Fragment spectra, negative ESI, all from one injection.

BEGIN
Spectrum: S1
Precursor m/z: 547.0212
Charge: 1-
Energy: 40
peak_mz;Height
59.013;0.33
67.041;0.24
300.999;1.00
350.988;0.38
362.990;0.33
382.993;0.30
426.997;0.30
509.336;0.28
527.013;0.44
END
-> Neutral losses: HF to 527.013. The spectrum may be mixed. Retention 6.8 min.

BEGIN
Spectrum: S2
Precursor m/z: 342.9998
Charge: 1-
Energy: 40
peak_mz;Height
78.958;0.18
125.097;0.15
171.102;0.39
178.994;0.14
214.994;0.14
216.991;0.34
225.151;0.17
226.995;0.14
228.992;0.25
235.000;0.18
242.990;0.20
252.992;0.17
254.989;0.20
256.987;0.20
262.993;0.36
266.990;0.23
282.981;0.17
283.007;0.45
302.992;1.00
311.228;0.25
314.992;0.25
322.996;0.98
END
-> No confident match or formula. The spectrum may be mixed. Retention 6.8 min.

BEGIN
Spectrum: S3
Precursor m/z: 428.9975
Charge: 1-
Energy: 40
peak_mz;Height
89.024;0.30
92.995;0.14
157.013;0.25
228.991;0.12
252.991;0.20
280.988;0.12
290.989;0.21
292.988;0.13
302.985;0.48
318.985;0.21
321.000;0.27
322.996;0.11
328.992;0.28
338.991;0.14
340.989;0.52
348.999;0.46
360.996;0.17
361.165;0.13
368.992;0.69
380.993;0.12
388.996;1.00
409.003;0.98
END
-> Unassigned. The spectrum may be mixed. Retention 6.8 min.

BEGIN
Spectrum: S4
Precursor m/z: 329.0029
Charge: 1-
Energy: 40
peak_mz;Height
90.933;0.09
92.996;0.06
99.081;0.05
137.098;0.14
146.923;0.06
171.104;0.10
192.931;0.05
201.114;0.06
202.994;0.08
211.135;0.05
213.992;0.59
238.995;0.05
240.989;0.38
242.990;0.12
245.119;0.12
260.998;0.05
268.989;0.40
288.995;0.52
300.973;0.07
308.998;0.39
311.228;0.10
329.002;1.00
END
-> No confident match or formula. The spectrum may be mixed. Retention 6.8 min.

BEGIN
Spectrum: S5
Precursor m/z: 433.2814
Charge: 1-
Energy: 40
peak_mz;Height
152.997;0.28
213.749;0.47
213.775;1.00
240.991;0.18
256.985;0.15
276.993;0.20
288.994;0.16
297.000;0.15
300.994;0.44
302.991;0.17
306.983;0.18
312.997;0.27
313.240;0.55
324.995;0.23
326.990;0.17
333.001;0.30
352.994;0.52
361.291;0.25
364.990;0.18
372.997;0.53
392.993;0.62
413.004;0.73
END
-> Ion formula probably C22H41O8-. Another ion of the same compound would help confirm this. Some main peaks are unassigned, so the spectrum may be mixed. The spectrum may be mixed. Retention 6.8 min.

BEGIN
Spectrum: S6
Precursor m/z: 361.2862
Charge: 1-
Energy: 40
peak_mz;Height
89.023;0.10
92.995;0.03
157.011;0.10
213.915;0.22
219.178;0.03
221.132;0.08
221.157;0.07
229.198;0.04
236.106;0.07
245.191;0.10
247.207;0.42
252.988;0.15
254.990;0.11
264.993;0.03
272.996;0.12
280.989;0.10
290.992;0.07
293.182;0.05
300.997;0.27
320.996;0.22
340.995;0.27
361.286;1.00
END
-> Not annotated. The spectrum may be mixed. Retention 6.8 min.

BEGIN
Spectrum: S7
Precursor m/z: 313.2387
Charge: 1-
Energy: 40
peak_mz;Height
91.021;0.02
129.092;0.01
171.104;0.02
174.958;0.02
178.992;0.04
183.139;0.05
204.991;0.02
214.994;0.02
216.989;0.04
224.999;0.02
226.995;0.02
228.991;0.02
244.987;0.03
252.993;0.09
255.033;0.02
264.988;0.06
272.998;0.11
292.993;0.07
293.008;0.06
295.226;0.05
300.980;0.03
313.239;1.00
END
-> Neutral losses: H2O to 295.226. Retention 6.8 min.

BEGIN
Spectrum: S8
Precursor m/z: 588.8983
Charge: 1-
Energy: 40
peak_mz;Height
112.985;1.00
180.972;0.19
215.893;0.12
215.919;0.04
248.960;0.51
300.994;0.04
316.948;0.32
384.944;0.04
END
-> Likely inorganic or metal-containing ion. Estimated probability 0.80. Retention 6.8 min.

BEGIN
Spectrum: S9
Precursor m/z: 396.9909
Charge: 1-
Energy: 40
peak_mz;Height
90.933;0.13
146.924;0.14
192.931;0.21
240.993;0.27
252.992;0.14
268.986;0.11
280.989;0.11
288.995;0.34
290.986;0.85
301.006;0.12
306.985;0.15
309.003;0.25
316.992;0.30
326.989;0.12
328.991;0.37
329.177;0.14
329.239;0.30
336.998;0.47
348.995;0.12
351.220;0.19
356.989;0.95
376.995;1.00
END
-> Likely metal adduct ion. Estimated probability 0.58. The spectrum may be mixed. Retention 6.8 min.

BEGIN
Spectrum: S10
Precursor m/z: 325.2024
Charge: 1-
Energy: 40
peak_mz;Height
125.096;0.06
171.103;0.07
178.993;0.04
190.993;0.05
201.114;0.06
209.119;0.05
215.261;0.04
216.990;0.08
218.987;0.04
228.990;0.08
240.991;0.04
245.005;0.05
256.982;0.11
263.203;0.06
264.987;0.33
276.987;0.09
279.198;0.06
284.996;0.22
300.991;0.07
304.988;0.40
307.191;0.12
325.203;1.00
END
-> Neutral losses: H2O to 307.191. The spectrum may be mixed. Retention 6.8 min.

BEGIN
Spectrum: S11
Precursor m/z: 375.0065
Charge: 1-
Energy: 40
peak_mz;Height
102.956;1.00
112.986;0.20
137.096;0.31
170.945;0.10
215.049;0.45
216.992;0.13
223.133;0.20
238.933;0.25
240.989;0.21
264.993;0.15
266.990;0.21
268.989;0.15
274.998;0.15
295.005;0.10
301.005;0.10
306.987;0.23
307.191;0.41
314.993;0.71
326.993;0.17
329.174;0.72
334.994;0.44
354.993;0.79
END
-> Unknown. The spectrum may be mixed. Retention 6.8 min.

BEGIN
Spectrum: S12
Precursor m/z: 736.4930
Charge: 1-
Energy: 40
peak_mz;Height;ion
78.959;0.30;O3P-
98.022;0.10;
152.997;0.39;
159.052;0.12;
215.167;1.00;C15H21N-•
215.192;0.24;
277.222;0.48;
279.233;0.49;
300.980;0.29;
433.919;0.13;
736.500;0.29;
END
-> Probably PE 36:5, C41H72NO8P, as [M-H]-. Estimated probability 0.75. Retention 6.8 min.

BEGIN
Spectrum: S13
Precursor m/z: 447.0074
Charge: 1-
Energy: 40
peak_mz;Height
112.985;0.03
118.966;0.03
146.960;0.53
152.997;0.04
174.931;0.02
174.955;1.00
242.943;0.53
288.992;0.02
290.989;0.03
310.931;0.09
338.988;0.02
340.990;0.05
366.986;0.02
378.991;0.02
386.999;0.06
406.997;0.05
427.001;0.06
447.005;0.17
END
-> Likely inorganic or metal-containing ion. Estimated probability 0.80. The spectrum may be mixed. Retention 6.8 min.

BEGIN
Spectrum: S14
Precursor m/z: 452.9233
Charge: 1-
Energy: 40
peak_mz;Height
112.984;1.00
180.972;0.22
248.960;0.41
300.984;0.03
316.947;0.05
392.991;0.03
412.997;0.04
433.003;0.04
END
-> Likely inorganic or metal-containing ion. Estimated probability 0.80. Retention 6.8 min.

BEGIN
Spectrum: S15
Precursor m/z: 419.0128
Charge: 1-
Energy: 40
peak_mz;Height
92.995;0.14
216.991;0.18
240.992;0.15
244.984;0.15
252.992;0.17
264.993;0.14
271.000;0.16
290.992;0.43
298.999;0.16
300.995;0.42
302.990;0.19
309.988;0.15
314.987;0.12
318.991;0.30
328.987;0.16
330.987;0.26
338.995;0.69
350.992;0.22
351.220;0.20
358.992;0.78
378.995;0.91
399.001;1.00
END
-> Likely metal adduct ion. Estimated probability 0.50. The spectrum may be mixed. Retention 6.8 min.

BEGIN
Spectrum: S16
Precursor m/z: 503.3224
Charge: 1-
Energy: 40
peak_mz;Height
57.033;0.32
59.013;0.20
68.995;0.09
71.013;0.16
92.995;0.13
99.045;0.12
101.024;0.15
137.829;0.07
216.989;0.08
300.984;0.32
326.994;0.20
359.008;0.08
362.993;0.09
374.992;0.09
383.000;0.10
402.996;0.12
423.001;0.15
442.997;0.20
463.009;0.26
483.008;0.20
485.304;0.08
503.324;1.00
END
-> Unassigned. The spectrum may be mixed. Retention 6.8 min.

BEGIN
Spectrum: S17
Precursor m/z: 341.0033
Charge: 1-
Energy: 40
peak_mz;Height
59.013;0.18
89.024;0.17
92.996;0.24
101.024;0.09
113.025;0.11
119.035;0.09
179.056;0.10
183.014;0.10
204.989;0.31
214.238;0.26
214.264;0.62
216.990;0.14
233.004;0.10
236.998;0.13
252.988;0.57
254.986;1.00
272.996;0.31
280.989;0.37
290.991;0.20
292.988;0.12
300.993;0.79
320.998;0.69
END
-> Not annotated. The spectrum may be mixed. Retention 6.8 min.

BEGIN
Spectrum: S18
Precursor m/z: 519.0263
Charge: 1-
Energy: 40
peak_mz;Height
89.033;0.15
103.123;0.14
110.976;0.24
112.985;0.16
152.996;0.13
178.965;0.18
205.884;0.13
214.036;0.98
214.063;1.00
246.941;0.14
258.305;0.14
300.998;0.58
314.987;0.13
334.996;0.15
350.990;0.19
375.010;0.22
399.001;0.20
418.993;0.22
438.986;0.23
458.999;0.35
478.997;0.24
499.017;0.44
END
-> Neutral losses: HF to 499.017. The spectrum may be mixed. Retention 6.8 min.

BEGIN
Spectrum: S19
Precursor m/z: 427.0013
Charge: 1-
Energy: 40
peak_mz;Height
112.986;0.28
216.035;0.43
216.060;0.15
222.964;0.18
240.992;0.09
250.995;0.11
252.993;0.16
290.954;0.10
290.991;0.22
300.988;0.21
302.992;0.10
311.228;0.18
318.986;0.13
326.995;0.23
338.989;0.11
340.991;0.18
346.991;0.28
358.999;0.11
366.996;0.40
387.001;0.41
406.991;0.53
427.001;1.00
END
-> Likely metal adduct ion. Estimated probability 0.52. The spectrum may be mixed. Retention 6.8 min.

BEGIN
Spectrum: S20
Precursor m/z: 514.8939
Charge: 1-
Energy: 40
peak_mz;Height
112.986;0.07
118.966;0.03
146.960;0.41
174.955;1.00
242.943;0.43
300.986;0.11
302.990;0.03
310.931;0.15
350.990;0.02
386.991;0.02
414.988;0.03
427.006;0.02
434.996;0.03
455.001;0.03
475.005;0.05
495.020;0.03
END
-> Likely inorganic or metal-containing ion. A better scan would help confirm this. Estimated probability 0.78. The spectrum may be mixed. Retention 6.8 min.

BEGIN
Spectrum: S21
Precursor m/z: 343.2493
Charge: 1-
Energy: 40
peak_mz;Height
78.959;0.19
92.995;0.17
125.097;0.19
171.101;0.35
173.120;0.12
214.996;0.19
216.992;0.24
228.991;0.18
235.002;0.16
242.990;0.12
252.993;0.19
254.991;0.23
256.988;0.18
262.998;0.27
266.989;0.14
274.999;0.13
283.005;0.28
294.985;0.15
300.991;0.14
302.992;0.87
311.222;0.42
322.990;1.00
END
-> Neutral losses: CH4O to 311.222. The spectrum may be mixed. Retention 6.8 min.

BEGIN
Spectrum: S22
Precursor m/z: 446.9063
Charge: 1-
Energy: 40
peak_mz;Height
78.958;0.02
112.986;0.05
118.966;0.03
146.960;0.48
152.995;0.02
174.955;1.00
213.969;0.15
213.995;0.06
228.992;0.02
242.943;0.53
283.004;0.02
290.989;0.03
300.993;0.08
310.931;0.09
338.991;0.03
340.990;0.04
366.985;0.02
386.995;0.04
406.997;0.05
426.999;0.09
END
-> Likely inorganic or metal-containing ion. Estimated probability 0.80. The spectrum may be mixed. Retention 6.8 min.

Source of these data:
Organism: Triticum aestivum
Acquired on: Thermo Q Exactive HF-X Orbitrap
Preparation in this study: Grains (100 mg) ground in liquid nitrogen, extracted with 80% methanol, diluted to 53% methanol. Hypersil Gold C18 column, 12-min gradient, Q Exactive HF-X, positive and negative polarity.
Strain: Zhoumai 22
Material: grain
Method: negative polarity, C18
Extract: 80% methanol
This injection: chromatography: Reversed phase; Thermo Hypersil GOLD C18 (100 x 2.1mm, 1.9um)
Data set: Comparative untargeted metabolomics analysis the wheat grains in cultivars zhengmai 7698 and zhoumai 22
